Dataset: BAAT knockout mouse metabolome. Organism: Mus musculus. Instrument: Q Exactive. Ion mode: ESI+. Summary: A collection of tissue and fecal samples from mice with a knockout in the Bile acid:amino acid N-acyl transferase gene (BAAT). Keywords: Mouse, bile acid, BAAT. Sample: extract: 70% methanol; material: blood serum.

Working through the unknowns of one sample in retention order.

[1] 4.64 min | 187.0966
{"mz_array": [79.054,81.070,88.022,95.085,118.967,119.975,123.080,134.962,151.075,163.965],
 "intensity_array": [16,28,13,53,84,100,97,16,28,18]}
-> C9H15O4+; most likely C9H14O4 as [M+H]+. No structure assigned.
Peak formulas, by exact mass: 151.075: C9H11O2+ (2 H2O lost) | 123.080: C8H11O+ (CH2O2 + H2O lost) | 95.085: C7H11+ (C2H4O4 lost) | 81.070: C6H9+ (C3H6O4 lost) | 79.054: C6H7+ (C3H8O4 lost)

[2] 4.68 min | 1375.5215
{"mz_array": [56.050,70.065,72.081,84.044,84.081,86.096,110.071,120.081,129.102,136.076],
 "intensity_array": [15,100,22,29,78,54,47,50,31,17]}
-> Low-mass fragments fit 129.102 C6H13N2O+, 110.071 C5H8N3+, 86.096 C5H12N+, 84.081 C5H10N+, 84.044 C4H6NO+, 72.081 C4H10N+, 70.065 C4H8N+, 56.050 C3H6N+. Often a marker: 110.071 (histidine immonium), 86.096 (leucine or isoleucine immonium), 84.081 (lysine or pipecolate immonium); isomers are possible.

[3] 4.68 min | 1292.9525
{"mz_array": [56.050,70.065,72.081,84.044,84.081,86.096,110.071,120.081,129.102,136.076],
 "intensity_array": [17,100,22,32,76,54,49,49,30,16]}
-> Low-mass fragments fit 129.102 C6H13N2O+, 110.071 C5H8N3+, 86.096 C5H12N+, 84.081 C5H10N+, 84.044 C4H6NO+, 72.081 C4H10N+, 70.065 C4H8N+, 56.050 C3H6N+. Often a marker: 110.071 (histidine immonium), 86.096 (leucine or isoleucine immonium), 84.081 (lysine or pipecolate immonium); isomers are possible.

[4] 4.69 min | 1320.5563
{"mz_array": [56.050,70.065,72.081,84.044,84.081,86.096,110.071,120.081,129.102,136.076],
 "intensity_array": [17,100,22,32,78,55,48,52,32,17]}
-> Low-mass fragments fit 129.102 C6H13N2O+, 110.071 C5H8N3+, 86.096 C5H12N+, 84.081 C5H10N+, 84.044 C4H6NO+, 72.081 C4H10N+, 70.065 C4H8N+, 56.050 C3H6N+. Often a marker: 110.071 (histidine immonium), 86.096 (leucine or isoleucine immonium), 84.081 (lysine or pipecolate immonium); isomers are possible.

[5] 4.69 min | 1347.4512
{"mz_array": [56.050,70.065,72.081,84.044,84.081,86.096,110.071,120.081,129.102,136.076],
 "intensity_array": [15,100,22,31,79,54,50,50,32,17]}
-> Low-mass fragments fit 129.102 C6H13N2O+, 110.071 C5H8N3+, 86.096 C5H12N+, 84.081 C5H10N+, 84.044 C4H6NO+, 72.081 C4H10N+, 70.065 C4H8N+, 56.050 C3H6N+. Often a marker: 110.071 (histidine immonium), 86.096 (leucine or isoleucine immonium), 84.081 (lysine or pipecolate immonium); isomers are possible.

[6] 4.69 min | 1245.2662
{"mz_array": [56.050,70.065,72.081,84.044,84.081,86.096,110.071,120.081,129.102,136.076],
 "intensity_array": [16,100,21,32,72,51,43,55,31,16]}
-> Low-mass fragments fit 129.102 C6H13N2O+, 110.071 C5H8N3+, 86.096 C5H12N+, 84.081 C5H10N+, 84.044 C4H6NO+, 72.081 C4H10N+, 70.065 C4H8N+, 56.050 C3H6N+. Often a marker: 110.071 (histidine immonium), 86.096 (leucine or isoleucine immonium), 84.081 (lysine or pipecolate immonium); isomers are possible.

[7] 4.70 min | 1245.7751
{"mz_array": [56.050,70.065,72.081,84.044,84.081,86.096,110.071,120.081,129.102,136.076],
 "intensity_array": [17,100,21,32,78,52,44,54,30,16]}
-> Low-mass fragments fit 129.102 C6H13N2O+, 110.071 C5H8N3+, 86.096 C5H12N+, 84.081 C5H10N+, 84.044 C4H6NO+, 72.081 C4H10N+, 70.065 C4H8N+, 56.050 C3H6N+. Often a marker: 110.071 (histidine immonium), 86.096 (leucine or isoleucine immonium), 84.081 (lysine or pipecolate immonium); isomers are possible.

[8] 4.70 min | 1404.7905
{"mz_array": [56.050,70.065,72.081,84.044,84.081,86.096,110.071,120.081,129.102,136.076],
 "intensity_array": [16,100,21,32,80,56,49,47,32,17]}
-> Low-mass fragments fit 129.102 C6H13N2O+, 110.071 C5H8N3+, 86.096 C5H12N+, 84.081 C5H10N+, 84.044 C4H6NO+, 72.081 C4H10N+, 70.065 C4H8N+, 56.050 C3H6N+. Often a marker: 110.071 (histidine immonium), 86.096 (leucine or isoleucine immonium), 84.081 (lysine or pipecolate immonium); isomers are possible.

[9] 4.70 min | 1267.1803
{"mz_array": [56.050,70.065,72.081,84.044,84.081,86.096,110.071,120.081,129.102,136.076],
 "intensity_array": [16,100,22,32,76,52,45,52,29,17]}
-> Low-mass fragments fit 129.102 C6H13N2O+, 110.071 C5H8N3+, 86.096 C5H12N+, 84.081 C5H10N+, 84.044 C4H6NO+, 72.081 C4H10N+, 70.065 C4H8N+, 56.050 C3H6N+. Often a marker: 110.071 (histidine immonium), 86.096 (leucine or isoleucine immonium), 84.081 (lysine or pipecolate immonium); isomers are possible.

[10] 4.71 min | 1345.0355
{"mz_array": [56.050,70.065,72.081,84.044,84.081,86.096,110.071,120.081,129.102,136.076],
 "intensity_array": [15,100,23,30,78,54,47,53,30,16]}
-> Low-mass fragments fit 129.102 C6H13N2O+, 110.071 C5H8N3+, 86.096 C5H12N+, 84.081 C5H10N+, 84.044 C4H6NO+, 72.081 C4H10N+, 70.065 C4H8N+, 56.050 C3H6N+. Often a marker: 110.071 (histidine immonium), 86.096 (leucine or isoleucine immonium), 84.081 (lysine or pipecolate immonium); isomers are possible.

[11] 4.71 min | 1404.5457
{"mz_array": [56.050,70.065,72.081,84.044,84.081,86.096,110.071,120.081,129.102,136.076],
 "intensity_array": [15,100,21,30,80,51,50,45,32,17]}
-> Low-mass fragments fit 129.102 C6H13N2O+, 110.071 C5H8N3+, 86.096 C5H12N+, 84.081 C5H10N+, 84.044 C4H6NO+, 72.081 C4H10N+, 70.065 C4H8N+, 56.050 C3H6N+. Often a marker: 110.071 (histidine immonium), 86.096 (leucine or isoleucine immonium), 84.081 (lysine or pipecolate immonium); isomers are possible.

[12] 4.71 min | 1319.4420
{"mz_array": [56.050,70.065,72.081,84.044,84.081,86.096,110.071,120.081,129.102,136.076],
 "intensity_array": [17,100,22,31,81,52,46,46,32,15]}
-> Low-mass fragments fit 129.102 C6H13N2O+, 110.071 C5H8N3+, 86.096 C5H12N+, 84.081 C5H10N+, 84.044 C4H6NO+, 72.081 C4H10N+, 70.065 C4H8N+, 56.050 C3H6N+. Often a marker: 110.071 (histidine immonium), 86.096 (leucine or isoleucine immonium), 84.081 (lysine or pipecolate immonium); isomers are possible.

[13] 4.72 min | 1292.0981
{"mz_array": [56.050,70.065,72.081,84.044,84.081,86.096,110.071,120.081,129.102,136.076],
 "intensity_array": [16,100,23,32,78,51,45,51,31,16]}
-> Low-mass fragments fit 129.102 C6H13N2O+, 110.071 C5H8N3+, 86.096 C5H12N+, 84.081 C5H10N+, 84.044 C4H6NO+, 72.081 C4H10N+, 70.065 C4H8N+, 56.050 C3H6N+. Often a marker: 110.071 (histidine immonium), 86.096 (leucine or isoleucine immonium), 84.081 (lysine or pipecolate immonium); isomers are possible.

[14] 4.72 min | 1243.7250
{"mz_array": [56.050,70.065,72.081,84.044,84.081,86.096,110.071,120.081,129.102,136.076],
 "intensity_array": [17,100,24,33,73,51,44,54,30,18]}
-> Low-mass fragments fit 129.102 C6H13N2O+, 110.071 C5H8N3+, 86.096 C5H12N+, 84.081 C5H10N+, 84.044 C4H6NO+, 72.081 C4H10N+, 70.065 C4H8N+, 56.050 C3H6N+. Often a marker: 110.071 (histidine immonium), 86.096 (leucine or isoleucine immonium), 84.081 (lysine or pipecolate immonium); isomers are possible.

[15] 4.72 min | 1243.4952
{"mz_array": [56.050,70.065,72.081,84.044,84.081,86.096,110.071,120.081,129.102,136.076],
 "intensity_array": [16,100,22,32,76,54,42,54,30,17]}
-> Low-mass fragments fit 129.102 C6H13N2O+, 110.071 C5H8N3+, 86.096 C5H12N+, 84.081 C5H10N+, 84.044 C4H6NO+, 72.081 C4H10N+, 70.065 C4H8N+, 56.050 C3H6N+. Often a marker: 110.071 (histidine immonium), 86.096 (leucine or isoleucine immonium), 84.081 (lysine or pipecolate immonium); isomers are possible.

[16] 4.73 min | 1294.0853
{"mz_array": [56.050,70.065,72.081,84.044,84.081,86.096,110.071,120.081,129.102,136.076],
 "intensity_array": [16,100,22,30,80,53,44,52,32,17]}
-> Low-mass fragments fit 129.102 C6H13N2O+, 110.071 C5H8N3+, 86.096 C5H12N+, 84.081 C5H10N+, 84.044 C4H6NO+, 72.081 C4H10N+, 70.065 C4H8N+, 56.050 C3H6N+. Often a marker: 110.071 (histidine immonium), 86.096 (leucine or isoleucine immonium), 84.081 (lysine or pipecolate immonium); isomers are possible.

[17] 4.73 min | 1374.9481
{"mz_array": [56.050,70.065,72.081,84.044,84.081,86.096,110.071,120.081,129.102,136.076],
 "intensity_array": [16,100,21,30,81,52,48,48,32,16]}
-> Low-mass fragments fit 129.102 C6H13N2O+, 110.071 C5H8N3+, 86.096 C5H12N+, 84.081 C5H10N+, 84.044 C4H6NO+, 72.081 C4H10N+, 70.065 C4H8N+, 56.050 C3H6N+. Often a marker: 110.071 (histidine immonium), 86.096 (leucine or isoleucine immonium), 84.081 (lysine or pipecolate immonium); isomers are possible.

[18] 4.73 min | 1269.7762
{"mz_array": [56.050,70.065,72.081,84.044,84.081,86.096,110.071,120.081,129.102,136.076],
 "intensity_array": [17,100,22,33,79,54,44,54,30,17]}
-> Low-mass fragments fit 129.102 C6H13N2O+, 110.071 C5H8N3+, 86.096 C5H12N+, 84.081 C5H10N+, 84.044 C4H6NO+, 72.081 C4H10N+, 70.065 C4H8N+, 56.050 C3H6N+. Often a marker: 110.071 (histidine immonium), 86.096 (leucine or isoleucine immonium), 84.081 (lysine or pipecolate immonium); isomers are possible.

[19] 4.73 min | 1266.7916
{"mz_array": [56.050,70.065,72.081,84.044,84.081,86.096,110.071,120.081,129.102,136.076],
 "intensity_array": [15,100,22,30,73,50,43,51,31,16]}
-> Tentative composition C62H104N15O13+. Another ion of the same compound would help confirm this.
Peak formulas, by exact mass: 129.102: C6H13N2O+ | 110.071: C5H8N3+ | 86.096: C5H12N+ | 84.081: C5H10N+ | 84.044: C4H6NO+ | 72.081: C4H10N+ | 70.065: C4H8N+ | 56.050: C3H6N+

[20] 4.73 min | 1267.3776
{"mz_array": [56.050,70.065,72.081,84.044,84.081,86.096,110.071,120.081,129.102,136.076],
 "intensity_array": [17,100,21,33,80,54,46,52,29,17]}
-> Low-mass fragments fit 129.102 C6H13N2O+, 110.071 C5H8N3+, 86.096 C5H12N+, 84.081 C5H10N+, 84.044 C4H6NO+, 72.081 C4H10N+, 70.065 C4H8N+, 56.050 C3H6N+. Often a marker: 110.071 (histidine immonium), 86.096 (leucine or isoleucine immonium), 84.081 (lysine or pipecolate immonium); isomers are possible.

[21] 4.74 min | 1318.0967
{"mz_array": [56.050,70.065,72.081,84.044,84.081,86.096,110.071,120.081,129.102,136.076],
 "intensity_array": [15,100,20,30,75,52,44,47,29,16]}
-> Low-mass fragments fit 129.102 C6H13N2O+, 110.071 C5H8N3+, 86.096 C5H12N+, 84.081 C5H10N+, 84.044 C4H6NO+, 72.081 C4H10N+, 70.065 C4H8N+, 56.050 C3H6N+. Often a marker: 110.071 (histidine immonium), 86.096 (leucine or isoleucine immonium), 84.081 (lysine or pipecolate immonium); isomers are possible.

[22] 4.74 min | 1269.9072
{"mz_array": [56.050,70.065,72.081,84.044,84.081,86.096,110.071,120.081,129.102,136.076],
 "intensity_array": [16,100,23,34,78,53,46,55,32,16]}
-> Low-mass fragments fit 129.102 C6H13N2O+, 110.071 C5H8N3+, 86.096 C5H12N+, 84.081 C5H10N+, 84.044 C4H6NO+, 72.081 C4H10N+, 70.065 C4H8N+, 56.050 C3H6N+. Often a marker: 110.071 (histidine immonium), 86.096 (leucine or isoleucine immonium), 84.081 (lysine or pipecolate immonium); isomers are possible.

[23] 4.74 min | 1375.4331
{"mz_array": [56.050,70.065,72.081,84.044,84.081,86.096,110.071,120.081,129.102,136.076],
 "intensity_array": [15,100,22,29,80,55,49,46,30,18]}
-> Low-mass fragments fit 129.102 C6H13N2O+, 110.071 C5H8N3+, 86.096 C5H12N+, 84.081 C5H10N+, 84.044 C4H6NO+, 72.081 C4H10N+, 70.065 C4H8N+, 56.050 C3H6N+. Often a marker: 110.071 (histidine immonium), 86.096 (leucine or isoleucine immonium), 84.081 (lysine or pipecolate immonium); isomers are possible.

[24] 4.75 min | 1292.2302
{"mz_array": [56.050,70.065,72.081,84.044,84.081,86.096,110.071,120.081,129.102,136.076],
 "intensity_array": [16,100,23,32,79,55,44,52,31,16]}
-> Low-mass fragments fit 129.102 C6H13N2O+, 110.071 C5H8N3+, 86.096 C5H12N+, 84.081 C5H10N+, 84.044 C4H6NO+, 72.081 C4H10N+, 70.065 C4H8N+, 56.050 C3H6N+. Often a marker: 110.071 (histidine immonium), 86.096 (leucine or isoleucine immonium), 84.081 (lysine or pipecolate immonium); isomers are possible.

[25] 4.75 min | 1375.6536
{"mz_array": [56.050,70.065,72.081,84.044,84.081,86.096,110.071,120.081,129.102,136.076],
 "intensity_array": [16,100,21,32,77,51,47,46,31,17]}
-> Low-mass fragments fit 129.102 C6H13N2O+, 110.071 C5H8N3+, 86.096 C5H12N+, 84.081 C5H10N+, 84.044 C4H6NO+, 72.081 C4H10N+, 70.065 C4H8N+, 56.050 C3H6N+. Often a marker: 110.071 (histidine immonium), 86.096 (leucine or isoleucine immonium), 84.081 (lysine or pipecolate immonium); isomers are possible.

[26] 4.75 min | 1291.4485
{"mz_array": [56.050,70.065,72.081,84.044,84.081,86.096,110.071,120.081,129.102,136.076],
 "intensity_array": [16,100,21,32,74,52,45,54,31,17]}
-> Low-mass fragments fit 129.102 C6H13N2O+, 110.071 C5H8N3+, 86.096 C5H12N+, 84.081 C5H10N+, 84.044 C4H6NO+, 72.081 C4H10N+, 70.065 C4H8N+, 56.050 C3H6N+. Often a marker: 110.071 (histidine immonium), 86.096 (leucine or isoleucine immonium), 84.081 (lysine or pipecolate immonium); isomers are possible.

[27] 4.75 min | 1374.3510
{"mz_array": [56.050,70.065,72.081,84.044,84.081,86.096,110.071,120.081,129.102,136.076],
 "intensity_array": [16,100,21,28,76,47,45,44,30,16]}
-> Low-mass fragments fit 129.102 C6H13N2O+, 110.071 C5H8N3+, 86.096 C5H12N+, 84.081 C5H10N+, 84.044 C4H6NO+, 72.081 C4H10N+, 70.065 C4H8N+, 56.050 C3H6N+. Often a marker: 110.071 (histidine immonium), 86.096 (leucine or isoleucine immonium), 84.081 (lysine or pipecolate immonium); isomers are possible.

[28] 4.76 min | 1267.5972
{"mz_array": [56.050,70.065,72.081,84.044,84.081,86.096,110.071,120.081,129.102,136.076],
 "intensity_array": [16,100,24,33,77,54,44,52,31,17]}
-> Low-mass fragments fit 129.102 C6H13N2O+, 110.071 C5H8N3+, 86.096 C5H12N+, 84.081 C5H10N+, 84.044 C4H6NO+, 72.081 C4H10N+, 70.065 C4H8N+, 56.050 C3H6N+. Often a marker: 110.071 (histidine immonium), 86.096 (leucine or isoleucine immonium), 84.081 (lysine or pipecolate immonium); isomers are possible.

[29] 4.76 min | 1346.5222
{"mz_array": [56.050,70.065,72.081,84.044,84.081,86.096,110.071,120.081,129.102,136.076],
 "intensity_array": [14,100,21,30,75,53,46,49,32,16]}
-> Low-mass fragments fit 129.102 C6H13N2O+, 110.071 C5H8N3+, 86.096 C5H12N+, 84.081 C5H10N+, 84.044 C4H6NO+, 72.081 C4H10N+, 70.065 C4H8N+, 56.050 C3H6N+. Often a marker: 110.071 (histidine immonium), 86.096 (leucine or isoleucine immonium), 84.081 (lysine or pipecolate immonium); isomers are possible.

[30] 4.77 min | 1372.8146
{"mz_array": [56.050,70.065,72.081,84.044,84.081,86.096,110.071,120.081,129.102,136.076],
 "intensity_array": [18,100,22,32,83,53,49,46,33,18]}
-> Low-mass fragments fit 129.102 C6H13N2O+, 110.071 C5H8N3+, 86.096 C5H12N+, 84.081 C5H10N+, 84.044 C4H6NO+, 72.081 C4H10N+, 70.065 C4H8N+, 56.050 C3H6N+. Often a marker: 110.071 (histidine immonium), 86.096 (leucine or isoleucine immonium), 84.081 (lysine or pipecolate immonium); isomers are possible.

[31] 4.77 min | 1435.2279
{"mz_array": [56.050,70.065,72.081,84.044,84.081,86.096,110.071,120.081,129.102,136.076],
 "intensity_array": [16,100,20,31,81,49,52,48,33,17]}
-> Low-mass fragments fit 129.102 C6H13N2O+, 110.071 C5H8N3+, 86.096 C5H12N+, 84.081 C5H10N+, 84.044 C4H6NO+, 72.081 C4H10N+, 70.065 C4H8N+, 56.050 C3H6N+. Often a marker: 110.071 (histidine immonium), 86.096 (leucine or isoleucine immonium), 84.081 (lysine or pipecolate immonium); isomers are possible.

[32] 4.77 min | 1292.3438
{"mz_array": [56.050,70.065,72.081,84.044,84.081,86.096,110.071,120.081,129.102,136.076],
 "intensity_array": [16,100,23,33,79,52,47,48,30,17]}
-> Low-mass fragments fit 129.102 C6H13N2O+, 110.071 C5H8N3+, 86.096 C5H12N+, 84.081 C5H10N+, 84.044 C4H6NO+, 72.081 C4H10N+, 70.065 C4H8N+, 56.050 C3H6N+. Often a marker: 110.071 (histidine immonium), 86.096 (leucine or isoleucine immonium), 84.081 (lysine or pipecolate immonium); isomers are possible.

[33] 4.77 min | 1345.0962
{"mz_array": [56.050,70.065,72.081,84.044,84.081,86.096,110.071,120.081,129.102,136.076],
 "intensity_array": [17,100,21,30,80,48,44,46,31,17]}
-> Low-mass fragments fit 129.102 C6H13N2O+, 110.071 C5H8N3+, 86.096 C5H12N+, 84.081 C5H10N+, 84.044 C4H6NO+, 72.081 C4H10N+, 70.065 C4H8N+, 56.050 C3H6N+. Often a marker: 110.071 (histidine immonium), 86.096 (leucine or isoleucine immonium), 84.081 (lysine or pipecolate immonium); isomers are possible.

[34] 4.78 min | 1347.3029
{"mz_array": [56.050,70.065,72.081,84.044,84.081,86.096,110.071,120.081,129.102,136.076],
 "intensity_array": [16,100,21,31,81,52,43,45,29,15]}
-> Low-mass fragments fit 129.102 C6H13N2O+, 110.071 C5H8N3+, 86.096 C5H12N+, 84.081 C5H10N+, 84.044 C4H6NO+, 72.081 C4H10N+, 70.065 C4H8N+, 56.050 C3H6N+. Often a marker: 110.071 (histidine immonium), 86.096 (leucine or isoleucine immonium), 84.081 (lysine or pipecolate immonium); isomers are possible.
